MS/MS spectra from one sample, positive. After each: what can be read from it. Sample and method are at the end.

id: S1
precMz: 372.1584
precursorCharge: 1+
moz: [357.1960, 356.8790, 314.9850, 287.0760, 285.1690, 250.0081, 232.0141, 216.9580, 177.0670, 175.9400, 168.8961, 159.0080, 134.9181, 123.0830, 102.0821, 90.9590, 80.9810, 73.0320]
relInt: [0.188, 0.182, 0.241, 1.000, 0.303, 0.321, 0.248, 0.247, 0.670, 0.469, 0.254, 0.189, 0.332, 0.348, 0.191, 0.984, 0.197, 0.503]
The ion is C19H23ClN5O+. This scan alone may not settle the call. Some main peaks are unassigned, so the spectrum may be mixed. RT 9.3 min.

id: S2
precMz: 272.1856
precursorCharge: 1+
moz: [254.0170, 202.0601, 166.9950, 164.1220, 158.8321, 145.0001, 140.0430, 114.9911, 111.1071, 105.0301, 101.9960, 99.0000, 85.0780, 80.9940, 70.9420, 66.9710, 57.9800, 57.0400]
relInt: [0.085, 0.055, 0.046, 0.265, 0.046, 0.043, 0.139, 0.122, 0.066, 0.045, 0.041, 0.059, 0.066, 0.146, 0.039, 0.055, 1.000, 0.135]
Ion formula probably C14H26NO4+. Some main peaks are unassigned, so the spectrum may be mixed. RT 9.3 min.

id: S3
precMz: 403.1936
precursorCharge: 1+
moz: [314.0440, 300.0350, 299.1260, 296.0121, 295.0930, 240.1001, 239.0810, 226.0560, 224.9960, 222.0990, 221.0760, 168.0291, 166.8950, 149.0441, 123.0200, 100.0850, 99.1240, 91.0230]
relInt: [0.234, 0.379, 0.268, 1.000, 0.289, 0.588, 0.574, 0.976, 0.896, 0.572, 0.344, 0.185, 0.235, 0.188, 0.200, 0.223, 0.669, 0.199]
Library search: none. No confident formula. RT 9.3 min.

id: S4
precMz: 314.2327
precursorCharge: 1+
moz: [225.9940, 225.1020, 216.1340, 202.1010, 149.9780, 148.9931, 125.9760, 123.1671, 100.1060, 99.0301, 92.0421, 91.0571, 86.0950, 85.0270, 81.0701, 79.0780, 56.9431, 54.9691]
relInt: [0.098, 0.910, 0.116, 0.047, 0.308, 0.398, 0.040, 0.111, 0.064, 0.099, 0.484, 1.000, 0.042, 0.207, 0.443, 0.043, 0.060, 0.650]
Ion formula probably C17H32NO4+. Some main peaks are unassigned, so the spectrum may be mixed. RT 9.3 min.

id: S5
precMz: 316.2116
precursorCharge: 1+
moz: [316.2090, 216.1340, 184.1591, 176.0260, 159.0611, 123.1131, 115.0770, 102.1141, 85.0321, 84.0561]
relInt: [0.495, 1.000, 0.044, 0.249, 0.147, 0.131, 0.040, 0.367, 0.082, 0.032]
The ion is C16H30NO5+. This scan alone may not settle the call. RT 9.3 min.

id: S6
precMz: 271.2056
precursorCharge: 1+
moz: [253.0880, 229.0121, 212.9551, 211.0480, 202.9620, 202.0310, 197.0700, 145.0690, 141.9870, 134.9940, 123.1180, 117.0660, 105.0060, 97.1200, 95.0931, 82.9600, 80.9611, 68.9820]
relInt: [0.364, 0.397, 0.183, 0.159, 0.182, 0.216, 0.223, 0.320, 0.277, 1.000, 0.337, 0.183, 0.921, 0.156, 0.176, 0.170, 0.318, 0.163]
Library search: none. No confident formula. RT 9.3 min.

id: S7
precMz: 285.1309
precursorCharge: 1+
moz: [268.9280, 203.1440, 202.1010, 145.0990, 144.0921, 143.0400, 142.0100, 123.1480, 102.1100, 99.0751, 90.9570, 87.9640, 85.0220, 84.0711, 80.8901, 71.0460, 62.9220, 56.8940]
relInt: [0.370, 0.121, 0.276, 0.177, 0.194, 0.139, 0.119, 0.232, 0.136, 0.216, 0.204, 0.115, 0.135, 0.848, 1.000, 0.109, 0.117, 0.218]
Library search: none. No confident formula. RT 9.3 min.

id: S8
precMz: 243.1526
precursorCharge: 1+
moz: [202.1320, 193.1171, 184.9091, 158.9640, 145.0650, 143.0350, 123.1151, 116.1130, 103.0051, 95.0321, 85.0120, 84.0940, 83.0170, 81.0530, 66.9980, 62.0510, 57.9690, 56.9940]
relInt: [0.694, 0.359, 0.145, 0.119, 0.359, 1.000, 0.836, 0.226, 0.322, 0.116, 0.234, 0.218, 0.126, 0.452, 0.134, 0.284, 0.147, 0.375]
Ion formula probably C12H23N2OS+. This scan alone may not settle the call. Some main peaks are unassigned, so the spectrum may be mixed. RT 9.3 min.

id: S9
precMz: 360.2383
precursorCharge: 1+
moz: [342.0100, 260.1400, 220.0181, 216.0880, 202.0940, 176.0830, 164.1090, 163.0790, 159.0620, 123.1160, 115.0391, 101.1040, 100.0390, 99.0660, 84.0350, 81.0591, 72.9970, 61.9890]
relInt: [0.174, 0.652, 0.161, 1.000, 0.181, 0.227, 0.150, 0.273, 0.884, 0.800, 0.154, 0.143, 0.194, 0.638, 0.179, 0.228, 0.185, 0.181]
Ion formula probably C18H34NO6+. This scan alone may not settle the call. RT 9.3 min.

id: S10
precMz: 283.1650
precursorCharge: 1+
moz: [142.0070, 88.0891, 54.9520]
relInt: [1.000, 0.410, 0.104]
Ion formula probably C14H23N2O4+. This scan alone may not settle the call. Some main peaks are unassigned, so the spectrum may be mixed. RT 9.3 min.

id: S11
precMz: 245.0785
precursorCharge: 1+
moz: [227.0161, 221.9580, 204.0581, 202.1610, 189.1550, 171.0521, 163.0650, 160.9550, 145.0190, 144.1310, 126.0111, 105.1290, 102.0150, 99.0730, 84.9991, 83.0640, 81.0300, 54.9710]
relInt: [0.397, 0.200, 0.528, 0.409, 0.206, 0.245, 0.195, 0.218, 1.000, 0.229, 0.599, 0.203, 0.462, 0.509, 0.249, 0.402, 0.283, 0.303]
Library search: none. No confident formula. RT 9.3 min.

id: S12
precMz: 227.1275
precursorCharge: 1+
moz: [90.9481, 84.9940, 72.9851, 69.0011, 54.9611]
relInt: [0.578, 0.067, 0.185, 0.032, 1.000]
The ion is C12H19O4+. This scan alone may not settle the call. Some main peaks are unassigned, so the spectrum may be mixed. RT 9.3 min.

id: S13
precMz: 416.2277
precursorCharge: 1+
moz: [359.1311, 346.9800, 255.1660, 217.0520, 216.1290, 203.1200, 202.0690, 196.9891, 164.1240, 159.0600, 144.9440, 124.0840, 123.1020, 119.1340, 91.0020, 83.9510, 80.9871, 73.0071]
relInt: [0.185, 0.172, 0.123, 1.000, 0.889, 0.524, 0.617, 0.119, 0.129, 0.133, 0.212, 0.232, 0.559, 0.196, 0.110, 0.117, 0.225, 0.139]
The ion is C20H34NO8+. This scan alone may not settle the call. Some main peaks are unassigned, so the spectrum may be mixed. RT 9.3 min.

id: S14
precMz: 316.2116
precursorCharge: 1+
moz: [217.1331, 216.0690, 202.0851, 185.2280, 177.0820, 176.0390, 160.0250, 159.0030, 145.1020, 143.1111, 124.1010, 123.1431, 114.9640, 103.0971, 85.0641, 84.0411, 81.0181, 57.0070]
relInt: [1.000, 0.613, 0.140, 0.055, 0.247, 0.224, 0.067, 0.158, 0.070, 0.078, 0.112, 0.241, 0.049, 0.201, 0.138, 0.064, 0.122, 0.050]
Ion formula probably C16H30NO5+. This scan alone may not settle the call. Some main peaks are unassigned, so the spectrum may be mixed. RT 9.3 min.

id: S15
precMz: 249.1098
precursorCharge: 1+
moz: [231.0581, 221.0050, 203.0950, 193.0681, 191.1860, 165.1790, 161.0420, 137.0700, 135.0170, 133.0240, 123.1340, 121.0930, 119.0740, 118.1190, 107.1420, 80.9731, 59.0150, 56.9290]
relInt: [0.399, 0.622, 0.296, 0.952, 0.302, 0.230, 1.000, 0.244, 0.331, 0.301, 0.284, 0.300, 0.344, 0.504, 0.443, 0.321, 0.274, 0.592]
The ion is C12H18NaO4+. Another ion of the same compound would help confirm this. RT 9.3 min.

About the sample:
Sample origin: Homo sapiens
MS platform: Orbitrap Eclipse
Study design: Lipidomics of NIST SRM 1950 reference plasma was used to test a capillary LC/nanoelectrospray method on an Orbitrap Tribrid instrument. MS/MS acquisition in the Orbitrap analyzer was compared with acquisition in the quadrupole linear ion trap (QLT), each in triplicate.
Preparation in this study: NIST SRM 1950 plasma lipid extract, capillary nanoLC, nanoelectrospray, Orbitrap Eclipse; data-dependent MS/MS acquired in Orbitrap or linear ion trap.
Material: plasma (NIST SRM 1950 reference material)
Method: MS/MS in quadrupole linear ion trap
Study: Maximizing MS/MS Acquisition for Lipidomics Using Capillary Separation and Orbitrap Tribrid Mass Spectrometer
Keywords: lipidomics, nanoLC, tribrid instrument
